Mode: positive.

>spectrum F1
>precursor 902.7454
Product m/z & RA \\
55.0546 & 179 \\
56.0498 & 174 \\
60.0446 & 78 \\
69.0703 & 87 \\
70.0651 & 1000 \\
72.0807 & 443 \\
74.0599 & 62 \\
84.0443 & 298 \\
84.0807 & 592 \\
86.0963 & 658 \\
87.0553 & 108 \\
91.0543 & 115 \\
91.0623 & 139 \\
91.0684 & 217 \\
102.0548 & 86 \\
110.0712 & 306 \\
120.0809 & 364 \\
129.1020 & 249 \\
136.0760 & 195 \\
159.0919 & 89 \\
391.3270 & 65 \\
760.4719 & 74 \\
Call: Fragments with one fitting formula: 159.0919 C10H11N2+, 136.0760 C8H10NO+, 110.0712 C5H8N3+, 102.0548 C4H8NO2+, 91.0543 C7H7+, 87.0553 C3H7N2O+, 86.0963 C5H12N+, 84.0807 C5H10N+, 84.0443 C4H6NO+, 74.0599 C3H8NO+, 72.0807 C4H10N+, 70.0651 C4H8N+, 69.0703 C5H9+, 60.0446 C2H6NO+, 56.0498 C3H6N+, 55.0546 C4H7+. Commonly read as 136.0760 (tyrosine immonium), 110.0712 (histidine immonium), 86.0963 (leucine or isoleucine immonium), though other structures fit. Observed at 5.3 min.

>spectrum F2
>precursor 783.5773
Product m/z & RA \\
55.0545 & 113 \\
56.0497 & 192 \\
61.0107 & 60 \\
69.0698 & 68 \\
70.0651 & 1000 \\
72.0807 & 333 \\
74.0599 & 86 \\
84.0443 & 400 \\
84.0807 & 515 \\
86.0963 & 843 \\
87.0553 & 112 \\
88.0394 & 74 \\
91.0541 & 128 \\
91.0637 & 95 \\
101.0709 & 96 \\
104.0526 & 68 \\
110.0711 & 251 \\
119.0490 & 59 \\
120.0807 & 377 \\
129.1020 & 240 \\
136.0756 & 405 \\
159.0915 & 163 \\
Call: Fragments with one fitting formula: 159.0915 C10H11N2+, 136.0756 C8H10NO+, 110.0711 C5H8N3+, 101.0709 C4H9N2O+, 91.0541 C7H7+, 88.0394 C3H6NO2+, 87.0553 C3H7N2O+, 86.0963 C5H12N+, 84.0807 C5H10N+, 84.0443 C4H6NO+, 74.0599 C3H8NO+, 72.0807 C4H10N+, 70.0651 C4H8N+, 69.0698 C5H9+, 56.0497 C3H6N+, 55.0545 C4H7+. Commonly read as 159.0915 (tryptophan immonium), 136.0756 (tyrosine immonium), 110.0711 (histidine immonium), though other structures fit. Observed at 5.3 min.

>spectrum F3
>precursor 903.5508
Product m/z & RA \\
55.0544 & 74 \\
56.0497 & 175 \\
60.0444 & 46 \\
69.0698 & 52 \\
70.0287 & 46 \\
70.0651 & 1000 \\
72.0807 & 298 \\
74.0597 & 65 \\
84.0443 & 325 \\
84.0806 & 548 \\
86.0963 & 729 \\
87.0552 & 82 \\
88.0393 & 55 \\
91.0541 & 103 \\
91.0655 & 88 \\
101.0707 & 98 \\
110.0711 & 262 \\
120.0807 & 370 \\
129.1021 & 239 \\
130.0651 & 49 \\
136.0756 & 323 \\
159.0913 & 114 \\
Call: Fragments with one fitting formula: 159.0913 C10H11N2+, 136.0756 C8H10NO+, 110.0711 C5H8N3+, 101.0707 C4H9N2O+, 91.0541 C7H7+, 88.0393 C3H6NO2+, 87.0552 C3H7N2O+, 86.0963 C5H12N+, 84.0806 C5H10N+, 84.0443 C4H6NO+, 74.0597 C3H8NO+, 72.0807 C4H10N+, 70.0651 C4H8N+, 69.0698 C5H9+, 56.0497 C3H6N+, 55.0544 C4H7+. Commonly read as 136.0756 (tyrosine immonium), 110.0711 (histidine immonium), 86.0963 (leucine or isoleucine immonium), though other structures fit. Observed at 5.3 min.

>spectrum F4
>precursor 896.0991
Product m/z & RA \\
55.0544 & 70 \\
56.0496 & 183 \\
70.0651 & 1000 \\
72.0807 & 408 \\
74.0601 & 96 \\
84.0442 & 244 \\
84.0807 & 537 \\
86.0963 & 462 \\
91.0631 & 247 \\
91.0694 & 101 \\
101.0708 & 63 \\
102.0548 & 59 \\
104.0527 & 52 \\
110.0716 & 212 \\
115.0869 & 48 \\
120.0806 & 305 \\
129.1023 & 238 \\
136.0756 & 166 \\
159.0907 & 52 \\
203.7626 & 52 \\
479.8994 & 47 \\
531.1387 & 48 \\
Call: Fragments with one fitting formula: 136.0756 C8H10NO+, 102.0548 C4H8NO2+, 101.0708 C4H9N2O+, 86.0963 C5H12N+, 84.0807 C5H10N+, 84.0442 C4H6NO+, 74.0601 C3H8NO+, 72.0807 C4H10N+, 70.0651 C4H8N+, 56.0496 C3H6N+, 55.0544 C4H7+. Commonly read as 136.0756 (tyrosine immonium), 86.0963 (leucine or isoleucine immonium), 84.0807 (lysine or pipecolate immonium), though other structures fit. Observed at 5.2 min.

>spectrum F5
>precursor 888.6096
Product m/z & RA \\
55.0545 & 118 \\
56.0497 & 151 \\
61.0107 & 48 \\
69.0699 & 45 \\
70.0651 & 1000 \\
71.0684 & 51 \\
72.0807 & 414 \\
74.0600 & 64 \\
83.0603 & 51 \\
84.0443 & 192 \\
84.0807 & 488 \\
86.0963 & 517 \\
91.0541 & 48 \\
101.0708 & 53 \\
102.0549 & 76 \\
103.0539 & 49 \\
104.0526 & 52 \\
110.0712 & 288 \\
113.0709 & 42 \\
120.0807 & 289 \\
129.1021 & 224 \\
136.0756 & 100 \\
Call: Fragments with one fitting formula: 136.0756 C8H10NO+, 110.0712 C5H8N3+, 102.0549 C4H8NO2+, 101.0708 C4H9N2O+, 86.0963 C5H12N+, 84.0807 C5H10N+, 84.0443 C4H6NO+, 83.0603 C4H7N2+, 74.0600 C3H8NO+, 72.0807 C4H10N+, 70.0651 C4H8N+, 56.0497 C3H6N+, 55.0545 C4H7+. Commonly read as 110.0712 (histidine immonium), 86.0963 (leucine or isoleucine immonium), 84.0807 (lysine or pipecolate immonium), though other structures fit. Observed at 5.2 min.

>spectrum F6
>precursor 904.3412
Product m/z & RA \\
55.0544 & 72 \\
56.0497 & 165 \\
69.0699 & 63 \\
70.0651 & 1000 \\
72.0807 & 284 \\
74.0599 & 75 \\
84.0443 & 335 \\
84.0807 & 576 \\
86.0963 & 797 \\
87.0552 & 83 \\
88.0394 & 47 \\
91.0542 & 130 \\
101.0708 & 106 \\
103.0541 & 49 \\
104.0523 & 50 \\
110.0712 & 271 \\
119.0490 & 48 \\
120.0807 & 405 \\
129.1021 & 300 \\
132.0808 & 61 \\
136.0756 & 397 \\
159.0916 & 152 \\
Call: Fragments with one fitting formula: 159.0916 C10H11N2+, 136.0756 C8H10NO+, 132.0808 C9H10N+, 110.0712 C5H8N3+, 101.0708 C4H9N2O+, 91.0542 C7H7+, 87.0552 C3H7N2O+, 86.0963 C5H12N+, 84.0807 C5H10N+, 84.0443 C4H6NO+, 74.0599 C3H8NO+, 72.0807 C4H10N+, 70.0651 C4H8N+, 69.0699 C5H9+, 56.0497 C3H6N+, 55.0544 C4H7+. Commonly read as 159.0916 (tryptophan immonium), 136.0756 (tyrosine immonium), 110.0712 (histidine immonium), though other structures fit. Observed at 5.2 min.

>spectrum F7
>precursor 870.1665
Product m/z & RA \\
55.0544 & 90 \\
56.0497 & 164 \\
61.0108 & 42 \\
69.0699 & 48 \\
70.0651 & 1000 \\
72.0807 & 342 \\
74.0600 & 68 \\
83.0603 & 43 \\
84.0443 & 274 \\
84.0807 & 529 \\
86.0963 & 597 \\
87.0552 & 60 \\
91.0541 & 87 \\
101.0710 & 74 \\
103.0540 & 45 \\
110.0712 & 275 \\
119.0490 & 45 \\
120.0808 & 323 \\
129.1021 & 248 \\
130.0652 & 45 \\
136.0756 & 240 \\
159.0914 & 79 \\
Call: Fragments with one fitting formula: 159.0914 C10H11N2+, 136.0756 C8H10NO+, 110.0712 C5H8N3+, 101.0710 C4H9N2O+, 91.0541 C7H7+, 87.0552 C3H7N2O+, 86.0963 C5H12N+, 84.0807 C5H10N+, 84.0443 C4H6NO+, 74.0600 C3H8NO+, 72.0807 C4H10N+, 70.0651 C4H8N+, 56.0497 C3H6N+, 55.0544 C4H7+. Commonly read as 136.0756 (tyrosine immonium), 110.0712 (histidine immonium), 86.0963 (leucine or isoleucine immonium), though other structures fit. Observed at 5.2 min.

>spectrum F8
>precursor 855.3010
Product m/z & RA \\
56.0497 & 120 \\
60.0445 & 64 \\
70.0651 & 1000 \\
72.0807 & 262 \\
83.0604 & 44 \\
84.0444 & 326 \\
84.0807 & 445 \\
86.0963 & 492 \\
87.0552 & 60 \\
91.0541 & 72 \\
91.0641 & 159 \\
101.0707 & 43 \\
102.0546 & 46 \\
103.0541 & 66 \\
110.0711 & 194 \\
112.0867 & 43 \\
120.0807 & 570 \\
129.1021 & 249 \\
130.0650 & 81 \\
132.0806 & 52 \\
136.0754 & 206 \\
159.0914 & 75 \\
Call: Fragments with one fitting formula: 159.0914 C10H11N2+, 136.0754 C8H10NO+, 132.0806 C9H10N+, 130.0650 C9H8N+, 110.0711 C5H8N3+, 103.0541 C8H7+, 91.0541 C7H7+, 87.0552 C3H7N2O+, 86.0963 C5H12N+, 84.0807 C5H10N+, 84.0444 C4H6NO+, 72.0807 C4H10N+, 70.0651 C4H8N+, 60.0445 C2H6NO+, 56.0497 C3H6N+. Commonly read as 136.0754 (tyrosine immonium), 110.0711 (histidine immonium), 86.0963 (leucine or isoleucine immonium), though other structures fit. Observed at 5.3 min.

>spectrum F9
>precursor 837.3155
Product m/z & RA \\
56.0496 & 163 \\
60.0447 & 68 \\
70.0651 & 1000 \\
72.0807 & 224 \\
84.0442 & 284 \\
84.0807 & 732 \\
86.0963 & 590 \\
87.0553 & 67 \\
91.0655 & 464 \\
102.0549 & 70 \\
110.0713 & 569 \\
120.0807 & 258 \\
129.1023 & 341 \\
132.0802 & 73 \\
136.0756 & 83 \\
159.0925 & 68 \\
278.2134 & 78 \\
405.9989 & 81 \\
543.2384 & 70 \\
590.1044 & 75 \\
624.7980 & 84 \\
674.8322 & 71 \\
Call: Fragments with one fitting formula: 136.0756 C8H10NO+, 132.0802 C9H10N+, 110.0713 C5H8N3+, 102.0549 C4H8NO2+, 87.0553 C3H7N2O+, 86.0963 C5H12N+, 84.0807 C5H10N+, 84.0442 C4H6NO+, 72.0807 C4H10N+, 70.0651 C4H8N+, 60.0447 C2H6NO+, 56.0496 C3H6N+. Commonly read as 110.0713 (histidine immonium), 86.0963 (leucine or isoleucine immonium), 84.0807 (lysine or pipecolate immonium), though other structures fit. Observed at 5.4 min.

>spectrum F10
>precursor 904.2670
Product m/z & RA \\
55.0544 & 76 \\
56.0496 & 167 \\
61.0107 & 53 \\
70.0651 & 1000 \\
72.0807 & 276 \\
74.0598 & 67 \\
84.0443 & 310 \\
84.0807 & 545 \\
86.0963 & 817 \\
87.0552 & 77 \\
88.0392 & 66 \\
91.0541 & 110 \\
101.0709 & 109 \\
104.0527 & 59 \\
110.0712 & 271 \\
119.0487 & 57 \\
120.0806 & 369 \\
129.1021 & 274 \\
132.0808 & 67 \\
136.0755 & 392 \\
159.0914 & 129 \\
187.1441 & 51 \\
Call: Fragments with one fitting formula: 159.0914 C10H11N2+, 136.0755 C8H10NO+, 132.0808 C9H10N+, 110.0712 C5H8N3+, 101.0709 C4H9N2O+, 91.0541 C7H7+, 88.0392 C3H6NO2+, 87.0552 C3H7N2O+, 86.0963 C5H12N+, 84.0807 C5H10N+, 84.0443 C4H6NO+, 74.0598 C3H8NO+, 72.0807 C4H10N+, 70.0651 C4H8N+, 56.0496 C3H6N+, 55.0544 C4H7+. Commonly read as 136.0755 (tyrosine immonium), 110.0712 (histidine immonium), 86.0963 (leucine or isoleucine immonium), though other structures fit. Observed at 5.4 min.

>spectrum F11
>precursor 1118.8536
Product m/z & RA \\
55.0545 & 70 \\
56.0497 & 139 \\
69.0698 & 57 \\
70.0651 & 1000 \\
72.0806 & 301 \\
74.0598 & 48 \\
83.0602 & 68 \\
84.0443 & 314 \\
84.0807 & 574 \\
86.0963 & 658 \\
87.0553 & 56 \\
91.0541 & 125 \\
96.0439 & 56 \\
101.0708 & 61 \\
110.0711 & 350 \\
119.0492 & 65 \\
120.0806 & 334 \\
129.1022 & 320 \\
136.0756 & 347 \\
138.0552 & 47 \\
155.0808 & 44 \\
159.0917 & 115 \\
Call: Fragments with one fitting formula: 159.0917 C10H11N2+, 136.0756 C8H10NO+, 110.0711 C5H8N3+, 101.0708 C4H9N2O+, 91.0541 C7H7+, 87.0553 C3H7N2O+, 86.0963 C5H12N+, 84.0807 C5H10N+, 84.0443 C4H6NO+, 83.0602 C4H7N2+, 72.0806 C4H10N+, 70.0651 C4H8N+, 69.0698 C5H9+, 56.0497 C3H6N+, 55.0545 C4H7+. Commonly read as 136.0756 (tyrosine immonium), 110.0711 (histidine immonium), 86.0963 (leucine or isoleucine immonium), though other structures fit. Observed at 5.3 min.

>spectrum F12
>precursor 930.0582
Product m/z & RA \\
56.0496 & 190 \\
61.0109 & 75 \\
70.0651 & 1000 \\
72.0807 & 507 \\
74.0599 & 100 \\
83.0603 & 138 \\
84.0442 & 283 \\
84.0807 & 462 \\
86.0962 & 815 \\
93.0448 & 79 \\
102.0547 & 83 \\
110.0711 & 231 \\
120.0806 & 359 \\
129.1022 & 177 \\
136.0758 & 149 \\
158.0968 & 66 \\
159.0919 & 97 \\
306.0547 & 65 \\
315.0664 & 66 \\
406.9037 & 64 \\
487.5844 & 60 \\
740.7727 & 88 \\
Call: Fragments with one fitting formula: 159.0919 C10H11N2+, 158.0968 C11H12N+, 136.0758 C8H10NO+, 110.0711 C5H8N3+, 102.0547 C4H8NO2+, 93.0448 C5H5N2+, 86.0962 C5H12N+, 84.0807 C5H10N+, 84.0442 C4H6NO+, 83.0603 C4H7N2+, 74.0599 C3H8NO+, 72.0807 C4H10N+, 70.0651 C4H8N+, 56.0496 C3H6N+. Commonly read as 110.0711 (histidine immonium), 86.0962 (leucine or isoleucine immonium), 84.0807 (lysine or pipecolate immonium), though other structures fit. Observed at 5.2 min.

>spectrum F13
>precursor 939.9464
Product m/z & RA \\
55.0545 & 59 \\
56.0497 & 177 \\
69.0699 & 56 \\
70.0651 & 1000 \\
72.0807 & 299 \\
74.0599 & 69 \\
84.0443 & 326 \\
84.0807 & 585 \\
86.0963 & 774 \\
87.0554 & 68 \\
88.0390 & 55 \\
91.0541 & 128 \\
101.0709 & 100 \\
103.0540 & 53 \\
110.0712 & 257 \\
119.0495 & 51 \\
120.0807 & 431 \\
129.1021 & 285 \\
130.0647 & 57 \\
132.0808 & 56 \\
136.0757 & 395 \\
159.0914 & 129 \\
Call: Fragments with one fitting formula: 159.0914 C10H11N2+, 136.0757 C8H10NO+, 132.0808 C9H10N+, 130.0647 C9H8N+, 110.0712 C5H8N3+, 103.0540 C8H7+, 101.0709 C4H9N2O+, 91.0541 C7H7+, 88.0390 C3H6NO2+, 87.0554 C3H7N2O+, 86.0963 C5H12N+, 84.0807 C5H10N+, 84.0443 C4H6NO+, 74.0599 C3H8NO+, 72.0807 C4H10N+, 70.0651 C4H8N+, 69.0699 C5H9+, 56.0497 C3H6N+, 55.0545 C4H7+. Commonly read as 136.0757 (tyrosine immonium), 110.0712 (histidine immonium), 86.0963 (leucine or isoleucine immonium), though other structures fit. Observed at 5.3 min.

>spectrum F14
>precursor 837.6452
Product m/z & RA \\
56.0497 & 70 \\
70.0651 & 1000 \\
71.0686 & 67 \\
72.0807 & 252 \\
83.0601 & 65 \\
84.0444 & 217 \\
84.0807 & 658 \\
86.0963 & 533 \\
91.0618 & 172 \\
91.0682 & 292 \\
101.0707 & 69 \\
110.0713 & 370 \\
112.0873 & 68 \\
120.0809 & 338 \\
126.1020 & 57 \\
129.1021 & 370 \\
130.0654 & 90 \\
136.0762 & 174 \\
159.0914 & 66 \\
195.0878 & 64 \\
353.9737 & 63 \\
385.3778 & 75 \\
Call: Fragments with one fitting formula: 159.0914 C10H11N2+, 136.0762 C8H10NO+, 130.0654 C9H8N+, 126.1020 C6H12N3+, 110.0713 C5H8N3+, 101.0707 C4H9N2O+, 86.0963 C5H12N+, 84.0807 C5H10N+, 84.0444 C4H6NO+, 83.0601 C4H7N2+, 72.0807 C4H10N+, 70.0651 C4H8N+, 56.0497 C3H6N+. Commonly read as 136.0762 (tyrosine immonium), 110.0713 (histidine immonium), 86.0963 (leucine or isoleucine immonium), though other structures fit. Observed at 5.3 min.

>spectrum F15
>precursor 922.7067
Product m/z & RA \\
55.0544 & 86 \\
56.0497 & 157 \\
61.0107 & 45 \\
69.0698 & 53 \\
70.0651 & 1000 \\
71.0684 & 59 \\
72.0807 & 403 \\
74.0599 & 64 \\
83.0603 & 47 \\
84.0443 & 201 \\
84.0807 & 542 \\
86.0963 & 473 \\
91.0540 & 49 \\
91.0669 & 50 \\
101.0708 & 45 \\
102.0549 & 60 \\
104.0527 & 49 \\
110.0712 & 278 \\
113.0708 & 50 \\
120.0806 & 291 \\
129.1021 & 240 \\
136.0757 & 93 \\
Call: Fragments with one fitting formula: 136.0757 C8H10NO+, 113.0708 C5H9N2O+, 110.0712 C5H8N3+, 102.0549 C4H8NO2+, 86.0963 C5H12N+, 84.0807 C5H10N+, 84.0443 C4H6NO+, 74.0599 C3H8NO+, 72.0807 C4H10N+, 70.0651 C4H8N+, 69.0698 C5H9+, 56.0497 C3H6N+, 55.0544 C4H7+. Commonly read as 110.0712 (histidine immonium), 86.0963 (leucine or isoleucine immonium), 84.0807 (lysine or pipecolate immonium), though other structures fit. Observed at 5.2 min.

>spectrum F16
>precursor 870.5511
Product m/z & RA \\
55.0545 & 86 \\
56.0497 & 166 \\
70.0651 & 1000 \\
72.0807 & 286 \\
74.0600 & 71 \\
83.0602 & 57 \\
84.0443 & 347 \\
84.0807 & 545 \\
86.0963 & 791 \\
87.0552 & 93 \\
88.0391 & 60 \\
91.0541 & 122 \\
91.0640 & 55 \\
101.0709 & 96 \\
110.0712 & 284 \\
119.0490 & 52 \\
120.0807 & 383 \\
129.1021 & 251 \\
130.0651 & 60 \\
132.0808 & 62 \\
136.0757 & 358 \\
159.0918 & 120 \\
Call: Fragments with one fitting formula: 159.0918 C10H11N2+, 136.0757 C8H10NO+, 132.0808 C9H10N+, 130.0651 C9H8N+, 110.0712 C5H8N3+, 101.0709 C4H9N2O+, 91.0541 C7H7+, 88.0391 C3H6NO2+, 87.0552 C3H7N2O+, 86.0963 C5H12N+, 84.0807 C5H10N+, 84.0443 C4H6NO+, 83.0602 C4H7N2+, 74.0600 C3H8NO+, 72.0807 C4H10N+, 70.0651 C4H8N+, 56.0497 C3H6N+, 55.0545 C4H7+. Commonly read as 136.0757 (tyrosine immonium), 110.0712 (histidine immonium), 86.0963 (leucine or isoleucine immonium), though other structures fit. Observed at 5.4 min.

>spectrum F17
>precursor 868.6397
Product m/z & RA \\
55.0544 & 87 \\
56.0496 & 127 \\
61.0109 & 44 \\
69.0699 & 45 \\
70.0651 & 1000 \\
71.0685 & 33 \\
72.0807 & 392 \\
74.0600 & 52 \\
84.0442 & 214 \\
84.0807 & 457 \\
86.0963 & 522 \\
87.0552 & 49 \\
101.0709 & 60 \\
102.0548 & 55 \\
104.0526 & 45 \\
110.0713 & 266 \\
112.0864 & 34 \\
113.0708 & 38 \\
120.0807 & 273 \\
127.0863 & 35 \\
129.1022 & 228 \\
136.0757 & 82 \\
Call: Fragments with one fitting formula: 136.0757 C8H10NO+, 110.0713 C5H8N3+, 102.0548 C4H8NO2+, 101.0709 C4H9N2O+, 86.0963 C5H12N+, 84.0807 C5H10N+, 84.0442 C4H6NO+, 74.0600 C3H8NO+, 72.0807 C4H10N+, 70.0651 C4H8N+, 56.0496 C3H6N+, 55.0544 C4H7+. Commonly read as 110.0713 (histidine immonium), 86.0963 (leucine or isoleucine immonium), 84.0807 (lysine or pipecolate immonium), though other structures fit. Observed at 5.3 min.

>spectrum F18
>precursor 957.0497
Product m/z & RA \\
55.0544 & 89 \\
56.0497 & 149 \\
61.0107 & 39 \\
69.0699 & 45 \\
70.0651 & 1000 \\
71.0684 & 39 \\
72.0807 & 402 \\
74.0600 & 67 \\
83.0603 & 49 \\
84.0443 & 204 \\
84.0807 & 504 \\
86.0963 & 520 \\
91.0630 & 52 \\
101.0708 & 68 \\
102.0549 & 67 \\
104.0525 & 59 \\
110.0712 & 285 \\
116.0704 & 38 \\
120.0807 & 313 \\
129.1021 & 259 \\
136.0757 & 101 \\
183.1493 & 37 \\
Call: Fragments with one fitting formula: 136.0757 C8H10NO+, 110.0712 C5H8N3+, 102.0549 C4H8NO2+, 101.0708 C4H9N2O+, 86.0963 C5H12N+, 84.0807 C5H10N+, 84.0443 C4H6NO+, 74.0600 C3H8NO+, 72.0807 C4H10N+, 70.0651 C4H8N+, 56.0497 C3H6N+, 55.0544 C4H7+. Commonly read as 110.0712 (histidine immonium), 86.0963 (leucine or isoleucine immonium), 84.0807 (lysine or pipecolate immonium), though other structures fit. Observed at 5.2 min.

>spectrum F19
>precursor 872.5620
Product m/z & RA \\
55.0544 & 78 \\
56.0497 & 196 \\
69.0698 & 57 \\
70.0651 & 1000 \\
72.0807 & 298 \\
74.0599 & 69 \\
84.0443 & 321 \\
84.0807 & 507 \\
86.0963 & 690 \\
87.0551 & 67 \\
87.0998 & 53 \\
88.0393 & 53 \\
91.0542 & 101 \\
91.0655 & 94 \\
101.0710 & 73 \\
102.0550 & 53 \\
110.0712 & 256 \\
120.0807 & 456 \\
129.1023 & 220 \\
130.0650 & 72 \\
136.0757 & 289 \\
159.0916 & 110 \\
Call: Fragments with one fitting formula: 159.0916 C10H11N2+, 136.0757 C8H10NO+, 130.0650 C9H8N+, 110.0712 C5H8N3+, 102.0550 C4H8NO2+, 101.0710 C4H9N2O+, 91.0542 C7H7+, 88.0393 C3H6NO2+, 87.0551 C3H7N2O+, 86.0963 C5H12N+, 84.0807 C5H10N+, 84.0443 C4H6NO+, 74.0599 C3H8NO+, 72.0807 C4H10N+, 70.0651 C4H8N+, 69.0698 C5H9+, 56.0497 C3H6N+, 55.0544 C4H7+. Commonly read as 136.0757 (tyrosine immonium), 110.0712 (histidine immonium), 86.0963 (leucine or isoleucine immonium), though other structures fit. Observed at 5.3 min.

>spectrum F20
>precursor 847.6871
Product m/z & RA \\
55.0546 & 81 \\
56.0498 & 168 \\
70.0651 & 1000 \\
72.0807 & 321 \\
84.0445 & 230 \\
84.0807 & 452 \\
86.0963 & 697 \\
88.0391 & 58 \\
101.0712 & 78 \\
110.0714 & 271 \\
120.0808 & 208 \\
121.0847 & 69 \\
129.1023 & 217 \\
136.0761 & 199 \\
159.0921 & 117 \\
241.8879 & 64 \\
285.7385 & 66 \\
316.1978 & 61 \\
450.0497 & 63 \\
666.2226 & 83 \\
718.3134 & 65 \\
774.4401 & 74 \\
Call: Fragments with one fitting formula: 159.0921 C10H11N2+, 136.0761 C8H10NO+, 101.0712 C4H9N2O+, 88.0391 C3H6NO2+, 86.0963 C5H12N+, 84.0807 C5H10N+, 84.0445 C4H6NO+, 72.0807 C4H10N+, 70.0651 C4H8N+, 56.0498 C3H6N+, 55.0546 C4H7+. Commonly read as 136.0761 (tyrosine immonium), 86.0963 (leucine or isoleucine immonium), 84.0807 (lysine or pipecolate immonium), though other structures fit. Observed at 5.2 min.

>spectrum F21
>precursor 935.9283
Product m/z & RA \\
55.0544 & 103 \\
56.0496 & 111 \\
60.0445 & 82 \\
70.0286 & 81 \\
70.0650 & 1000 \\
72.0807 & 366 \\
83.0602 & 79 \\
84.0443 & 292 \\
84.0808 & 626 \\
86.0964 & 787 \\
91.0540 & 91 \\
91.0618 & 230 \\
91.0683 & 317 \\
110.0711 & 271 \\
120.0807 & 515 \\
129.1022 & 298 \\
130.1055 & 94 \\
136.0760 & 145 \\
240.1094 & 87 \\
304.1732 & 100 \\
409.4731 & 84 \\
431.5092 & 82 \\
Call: Fragments with one fitting formula: 136.0760 C8H10NO+, 110.0711 C5H8N3+, 91.0540 C7H7+, 86.0964 C5H12N+, 84.0808 C5H10N+, 84.0443 C4H6NO+, 83.0602 C4H7N2+, 72.0807 C4H10N+, 70.0650 C4H8N+, 70.0286 C3H4NO+, 60.0445 C2H6NO+, 56.0496 C3H6N+, 55.0544 C4H7+. Commonly read as 110.0711 (histidine immonium), 86.0964 (leucine or isoleucine immonium), 84.0808 (lysine or pipecolate immonium), though other structures fit. Observed at 5.3 min.

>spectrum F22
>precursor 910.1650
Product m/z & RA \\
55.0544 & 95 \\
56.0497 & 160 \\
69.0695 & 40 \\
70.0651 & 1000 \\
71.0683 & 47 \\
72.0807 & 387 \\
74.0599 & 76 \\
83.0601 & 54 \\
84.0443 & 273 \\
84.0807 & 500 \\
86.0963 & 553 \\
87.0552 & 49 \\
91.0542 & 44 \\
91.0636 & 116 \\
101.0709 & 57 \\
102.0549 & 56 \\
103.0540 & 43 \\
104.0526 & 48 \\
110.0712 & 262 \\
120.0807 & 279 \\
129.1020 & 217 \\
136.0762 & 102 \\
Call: Fragments with one fitting formula: 136.0762 C8H10NO+, 110.0712 C5H8N3+, 102.0549 C4H8NO2+, 101.0709 C4H9N2O+, 86.0963 C5H12N+, 84.0807 C5H10N+, 84.0443 C4H6NO+, 83.0601 C4H7N2+, 74.0599 C3H8NO+, 72.0807 C4H10N+, 70.0651 C4H8N+, 56.0497 C3H6N+, 55.0544 C4H7+. Commonly read as 110.0712 (histidine immonium), 86.0963 (leucine or isoleucine immonium), 84.0807 (lysine or pipecolate immonium), though other structures fit. Observed at 5.3 min.

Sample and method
Source: Mus musculus
Mass spectrometer: Q Exactive
Study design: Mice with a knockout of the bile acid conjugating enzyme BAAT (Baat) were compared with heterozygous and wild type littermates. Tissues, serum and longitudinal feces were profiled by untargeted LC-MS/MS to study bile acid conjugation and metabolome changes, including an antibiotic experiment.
Sample metadata: genotype: wild type; material: liver; extract: 70% methanol
Project: BAAT knockout mouse metabolome
Keywords: Mouse, bile acid, BAAT
